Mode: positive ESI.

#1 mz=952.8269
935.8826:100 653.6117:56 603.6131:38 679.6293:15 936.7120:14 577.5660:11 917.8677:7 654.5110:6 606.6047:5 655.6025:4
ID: Best ion formula, uncertain: C61H110NO6+. A better scan would help confirm this. Observed at 1664 s.

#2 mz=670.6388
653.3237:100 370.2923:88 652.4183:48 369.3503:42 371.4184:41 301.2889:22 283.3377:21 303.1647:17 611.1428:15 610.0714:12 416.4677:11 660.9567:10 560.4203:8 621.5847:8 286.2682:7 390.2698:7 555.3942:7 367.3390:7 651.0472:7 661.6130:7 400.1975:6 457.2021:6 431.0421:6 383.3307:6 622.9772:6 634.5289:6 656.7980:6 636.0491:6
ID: Best ion formula, uncertain: C45H82NO2+. What was isolated is the M+2 isotope of that ion. Observed at 1743 s.

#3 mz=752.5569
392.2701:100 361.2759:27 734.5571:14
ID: Best ion formula, uncertain: C43H79NO7P+. Class: Glycerophospholipids. Observed at 1305 s.
Fragment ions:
361.2759 C26H35N+•

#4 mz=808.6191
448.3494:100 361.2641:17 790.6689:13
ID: The ion is C47H87NO7P+. A better scan would help confirm this. Observed at 1435 s.

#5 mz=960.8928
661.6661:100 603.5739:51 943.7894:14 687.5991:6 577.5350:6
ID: The ion is C61H118NO6+. A better scan would help confirm this. Observed at 1794 s.

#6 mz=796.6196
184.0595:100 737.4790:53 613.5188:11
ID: Best ion formula, uncertain: C46H87NO7P+. Class: Glycerophospholipids. Observed at 1266 s.
Fragment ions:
613.5188 C40H69O4+
184.0595 C8H10NO4+

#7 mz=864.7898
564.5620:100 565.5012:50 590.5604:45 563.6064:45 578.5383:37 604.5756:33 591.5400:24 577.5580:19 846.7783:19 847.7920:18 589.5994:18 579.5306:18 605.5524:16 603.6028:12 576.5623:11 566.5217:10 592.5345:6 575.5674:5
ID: Best ion formula, uncertain: C54H104NO6+. What was isolated is the M+2 isotope of that ion. Observed at 1664 s.

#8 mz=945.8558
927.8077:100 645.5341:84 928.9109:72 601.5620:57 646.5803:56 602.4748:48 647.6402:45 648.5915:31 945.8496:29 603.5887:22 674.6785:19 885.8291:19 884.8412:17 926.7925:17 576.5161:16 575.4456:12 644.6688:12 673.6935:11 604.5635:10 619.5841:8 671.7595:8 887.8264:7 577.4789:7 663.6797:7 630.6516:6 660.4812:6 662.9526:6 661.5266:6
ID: Best ion formula, uncertain: C59H113N2O6+. Another ion of the same compound would help confirm this. Observed at 1710 s.

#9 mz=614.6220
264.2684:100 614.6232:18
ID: Tentatively the lipid Cer 42:1;O2 (C42H83NO3, [M+H-2H2O]+). Observed at 1513 s.
Fragment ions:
614.6232 precursor
264.2684 C18H34N+

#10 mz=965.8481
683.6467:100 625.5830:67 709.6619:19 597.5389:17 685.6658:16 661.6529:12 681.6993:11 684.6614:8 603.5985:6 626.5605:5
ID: The ion is C61H114NaO6+. A better scan would help confirm this. Observed at 1799 s.

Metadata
Sample origin: Homo sapiens
Preparation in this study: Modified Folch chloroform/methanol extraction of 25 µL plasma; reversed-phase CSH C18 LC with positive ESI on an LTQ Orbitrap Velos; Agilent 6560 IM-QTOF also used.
Sample: extract: modified Folch chloroform/methanol; method: LC-MS positive mode, Orbitrap Velos, CSH column; material: plasma
Title: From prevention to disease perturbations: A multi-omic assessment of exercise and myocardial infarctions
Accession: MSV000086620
